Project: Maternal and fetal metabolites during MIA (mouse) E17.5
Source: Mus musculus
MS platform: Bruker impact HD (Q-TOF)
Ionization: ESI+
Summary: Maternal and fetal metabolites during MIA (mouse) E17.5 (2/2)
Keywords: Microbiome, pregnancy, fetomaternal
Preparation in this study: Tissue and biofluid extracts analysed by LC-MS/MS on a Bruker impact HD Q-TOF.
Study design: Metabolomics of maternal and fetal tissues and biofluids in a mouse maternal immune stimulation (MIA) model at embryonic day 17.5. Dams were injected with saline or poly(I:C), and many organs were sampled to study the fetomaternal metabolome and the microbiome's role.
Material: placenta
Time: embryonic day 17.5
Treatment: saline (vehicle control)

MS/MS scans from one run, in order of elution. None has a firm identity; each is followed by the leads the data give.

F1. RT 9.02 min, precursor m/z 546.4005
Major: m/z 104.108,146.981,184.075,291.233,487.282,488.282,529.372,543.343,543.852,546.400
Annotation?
Ion formula probably C29H56NO8+. A better scan would help confirm this.

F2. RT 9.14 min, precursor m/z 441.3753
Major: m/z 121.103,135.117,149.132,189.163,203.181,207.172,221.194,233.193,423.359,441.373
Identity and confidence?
Ion formula probably C30H49O2+.

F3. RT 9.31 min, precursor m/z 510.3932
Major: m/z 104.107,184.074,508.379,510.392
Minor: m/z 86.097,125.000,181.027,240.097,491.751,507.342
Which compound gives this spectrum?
Ion formula C26H57NO6P+; adduct and structure open.

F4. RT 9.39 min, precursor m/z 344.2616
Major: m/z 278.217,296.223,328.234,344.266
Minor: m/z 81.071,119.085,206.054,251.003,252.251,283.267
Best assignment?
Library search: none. No formula scored well.

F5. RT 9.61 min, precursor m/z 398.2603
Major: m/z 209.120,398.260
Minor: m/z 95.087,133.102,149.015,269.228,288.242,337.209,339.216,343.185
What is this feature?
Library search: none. No formula scored well. Small ions: 133.102 C10H13+.

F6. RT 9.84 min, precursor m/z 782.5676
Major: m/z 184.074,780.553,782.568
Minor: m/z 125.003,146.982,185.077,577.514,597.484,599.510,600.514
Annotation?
Ion formula probably C44H81NO8P+. Class: Glycerophospholipids. Confidence 0.70.
Peak formulas, by exact mass: 184.074 C5H15NO4P+; 782.568 C44H81NO8P+ (precursor)

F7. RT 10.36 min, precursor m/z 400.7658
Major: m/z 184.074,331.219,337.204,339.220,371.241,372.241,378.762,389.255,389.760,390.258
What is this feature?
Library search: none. No formula scored well.

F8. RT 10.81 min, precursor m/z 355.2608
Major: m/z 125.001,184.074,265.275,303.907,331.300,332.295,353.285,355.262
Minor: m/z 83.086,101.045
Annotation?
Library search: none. No formula scored well. Small ions: 83.086 C6H11+.

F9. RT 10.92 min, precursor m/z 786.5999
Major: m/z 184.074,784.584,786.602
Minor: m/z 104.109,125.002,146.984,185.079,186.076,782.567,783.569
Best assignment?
Ion formula C44H85NO8P+; adduct and structure open. Class: Glycerophospholipids. A better scan would help confirm this. Confidence 0.91.
Peak formulas, by exact mass: 184.074 C5H15NO4P+; 786.602 C44H85NO8P+ (precursor)

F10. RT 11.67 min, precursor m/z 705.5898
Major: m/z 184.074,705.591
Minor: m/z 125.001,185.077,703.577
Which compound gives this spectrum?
Ion formula C39H82N2O6P+; adduct and structure open. Class: Sphingolipids. Confidence 1.00.
Peak formulas, by exact mass: 184.074 C5H15NO4P+; 705.591 C39H82N2O6P+ (precursor)

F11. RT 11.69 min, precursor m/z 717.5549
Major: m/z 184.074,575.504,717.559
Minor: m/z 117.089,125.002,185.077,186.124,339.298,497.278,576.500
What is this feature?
Ion formula probably C39H78N2O7P+.
Peak formulas, by exact mass: 184.074 C5H15NO4P+; 576.500 C36H66NO4+ (C3H12NO3P lost); 717.559 C39H78N2O7P+ (precursor)

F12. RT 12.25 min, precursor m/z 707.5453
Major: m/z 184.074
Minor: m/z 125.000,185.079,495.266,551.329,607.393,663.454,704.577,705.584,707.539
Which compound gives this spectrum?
Probably PC 30:0, C38H76NO8P, as [M+H]+. The selected precursor is its M+1 isotope peak. Confidence 0.79.

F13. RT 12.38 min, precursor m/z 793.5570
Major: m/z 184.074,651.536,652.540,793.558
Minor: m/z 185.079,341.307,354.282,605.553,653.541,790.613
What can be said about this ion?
Ion formula probably C45H79NO8P+. The selected precursor is its M+1 isotope peak.

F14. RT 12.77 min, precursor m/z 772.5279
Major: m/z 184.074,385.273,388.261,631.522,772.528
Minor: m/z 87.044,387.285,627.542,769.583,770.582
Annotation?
Ion formula probably C45H75NO7P+. Class: Glycerophospholipids. Confidence 0.62.
Peak formulas, by exact mass: 87.044 C4H7O2+; 184.074 C5H15NO4P+; 388.261 C20H39NO4P+; 627.542 C44H69NO+•; 631.522 C40H72O3P+ (C5H3NO4 lost); 772.528 C45H75NO7P+ (precursor)

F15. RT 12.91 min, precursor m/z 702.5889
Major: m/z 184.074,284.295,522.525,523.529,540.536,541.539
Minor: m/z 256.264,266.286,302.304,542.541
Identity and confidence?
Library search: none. No formula scored well. Precursor loses C6H10O5 to 540.536, C6H12O6 to 522.525.

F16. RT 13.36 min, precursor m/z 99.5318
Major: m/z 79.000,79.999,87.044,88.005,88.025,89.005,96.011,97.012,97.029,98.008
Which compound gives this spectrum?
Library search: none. No formula scored well.

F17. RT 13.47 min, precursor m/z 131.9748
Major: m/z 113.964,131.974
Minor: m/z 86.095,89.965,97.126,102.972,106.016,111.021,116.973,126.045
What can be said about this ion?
Likely inorganic or metal-containing ion. Confidence 0.65.

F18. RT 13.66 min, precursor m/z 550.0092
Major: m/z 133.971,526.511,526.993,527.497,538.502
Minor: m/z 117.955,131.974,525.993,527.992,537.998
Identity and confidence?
Likely inorganic or metal-containing ion. Confidence 0.65.

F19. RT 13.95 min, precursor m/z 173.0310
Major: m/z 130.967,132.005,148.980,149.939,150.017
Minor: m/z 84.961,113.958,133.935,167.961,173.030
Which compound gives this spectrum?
Likely inorganic or metal-containing ion. Confidence 0.65.

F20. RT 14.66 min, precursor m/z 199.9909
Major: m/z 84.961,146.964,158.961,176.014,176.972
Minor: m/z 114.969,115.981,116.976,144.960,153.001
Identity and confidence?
Likely inorganic or metal-containing ion. Confidence 0.80.
